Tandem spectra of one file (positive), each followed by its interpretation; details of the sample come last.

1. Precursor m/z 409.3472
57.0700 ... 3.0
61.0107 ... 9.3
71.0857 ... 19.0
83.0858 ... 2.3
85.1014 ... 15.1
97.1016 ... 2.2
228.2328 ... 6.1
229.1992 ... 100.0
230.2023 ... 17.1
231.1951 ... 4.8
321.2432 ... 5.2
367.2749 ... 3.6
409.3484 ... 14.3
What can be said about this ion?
Tentative composition C24H50NaOS+. Another ion of the same compound would help confirm this. RT = 30.9 min

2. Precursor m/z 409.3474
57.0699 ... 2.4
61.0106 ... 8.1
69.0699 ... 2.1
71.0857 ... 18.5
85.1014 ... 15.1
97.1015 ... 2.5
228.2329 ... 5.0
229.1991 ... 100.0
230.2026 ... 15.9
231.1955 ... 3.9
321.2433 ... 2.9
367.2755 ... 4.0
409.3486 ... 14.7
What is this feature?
Ion C24H50NaOS+, likely [M+Na]+ of C24H50OS; structure open. Another ion of the same compound would help confirm this. RT = 31.0 min

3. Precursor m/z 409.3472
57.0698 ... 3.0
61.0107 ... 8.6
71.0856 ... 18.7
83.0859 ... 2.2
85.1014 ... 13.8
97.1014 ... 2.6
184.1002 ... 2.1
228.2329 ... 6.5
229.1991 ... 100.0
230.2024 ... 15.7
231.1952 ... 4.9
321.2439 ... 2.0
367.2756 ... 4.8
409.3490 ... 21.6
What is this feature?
Ion C24H50NaOS+, likely [M+Na]+ of C24H50OS; structure open. Another ion of the same compound would help confirm this. RT = 31.0 min

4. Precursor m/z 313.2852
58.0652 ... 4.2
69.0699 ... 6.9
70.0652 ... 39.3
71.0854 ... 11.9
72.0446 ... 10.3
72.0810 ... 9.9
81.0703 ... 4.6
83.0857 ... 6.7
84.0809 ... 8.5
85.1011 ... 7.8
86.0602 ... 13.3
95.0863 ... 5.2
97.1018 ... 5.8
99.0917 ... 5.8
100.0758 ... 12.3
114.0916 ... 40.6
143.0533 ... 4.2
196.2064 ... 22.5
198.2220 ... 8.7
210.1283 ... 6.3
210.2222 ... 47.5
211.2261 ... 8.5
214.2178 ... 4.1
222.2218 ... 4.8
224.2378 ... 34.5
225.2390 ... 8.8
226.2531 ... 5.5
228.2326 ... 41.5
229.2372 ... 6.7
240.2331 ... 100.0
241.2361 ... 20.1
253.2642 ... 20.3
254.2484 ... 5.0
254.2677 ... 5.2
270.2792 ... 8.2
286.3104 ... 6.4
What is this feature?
Losses from the precursor: C2H4O2 to 253.2642. Fragments with one fitting formula: 86.0602 C4H8NO+, 71.0854 C5H11+, 70.0652 C4H8N+. Often a marker: 70.0652 (proline immonium); isomers are possible. Ranked ion formulas (unconfirmed): C18H37N2O2+ (88% of fragment height). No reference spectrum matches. RT = 31.1 min

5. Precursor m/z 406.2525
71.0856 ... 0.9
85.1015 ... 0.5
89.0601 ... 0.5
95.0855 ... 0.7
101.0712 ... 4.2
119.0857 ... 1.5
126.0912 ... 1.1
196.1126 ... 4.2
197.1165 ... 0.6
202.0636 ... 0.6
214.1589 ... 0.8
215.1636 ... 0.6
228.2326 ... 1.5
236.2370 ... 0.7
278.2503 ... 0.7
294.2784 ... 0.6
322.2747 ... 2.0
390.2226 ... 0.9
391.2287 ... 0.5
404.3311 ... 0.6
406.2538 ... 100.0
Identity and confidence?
Fragment formulas: 196.1126 C14H14N+, 119.0857 C9H11+, 71.0856 C5H11+. Tentative composition C30H32N+. RT = 31.2 min

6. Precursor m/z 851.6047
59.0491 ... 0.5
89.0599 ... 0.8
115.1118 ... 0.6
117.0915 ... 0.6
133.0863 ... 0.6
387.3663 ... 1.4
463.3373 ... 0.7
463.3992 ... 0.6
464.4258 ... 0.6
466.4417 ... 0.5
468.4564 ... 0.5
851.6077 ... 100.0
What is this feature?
Ion C43H88NaO14+, likely [M+Na]+ of C43H88O14; structure open. Likely class: Organooxygen compounds. Another ion of the same compound would help confirm this. RT = 31.2 min

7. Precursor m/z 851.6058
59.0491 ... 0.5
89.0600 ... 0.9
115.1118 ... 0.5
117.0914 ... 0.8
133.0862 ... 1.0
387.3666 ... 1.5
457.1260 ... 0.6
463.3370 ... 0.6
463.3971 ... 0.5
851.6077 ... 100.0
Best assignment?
Ion C43H88NaO14+, likely [M+Na]+ of C43H88O14; structure open. Likely class: Organooxygen compounds. Another ion of the same compound would help confirm this. RT = 31.3 min

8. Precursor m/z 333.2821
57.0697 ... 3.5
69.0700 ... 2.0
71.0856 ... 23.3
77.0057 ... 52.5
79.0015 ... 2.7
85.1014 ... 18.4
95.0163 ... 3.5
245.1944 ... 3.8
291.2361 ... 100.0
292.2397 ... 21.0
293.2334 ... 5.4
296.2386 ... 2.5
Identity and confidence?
Losses from the precursor: C3H6 to 291.2361. Fragments with one fitting formula: 85.1014 C6H13+, 71.0856 C5H11+. Formula: undetermined. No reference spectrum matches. RT = 31.3 min

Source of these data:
Acquired on: maXis
Preparation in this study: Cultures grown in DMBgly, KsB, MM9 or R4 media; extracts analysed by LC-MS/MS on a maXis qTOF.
Run type: medium control
Medium: R4
Study: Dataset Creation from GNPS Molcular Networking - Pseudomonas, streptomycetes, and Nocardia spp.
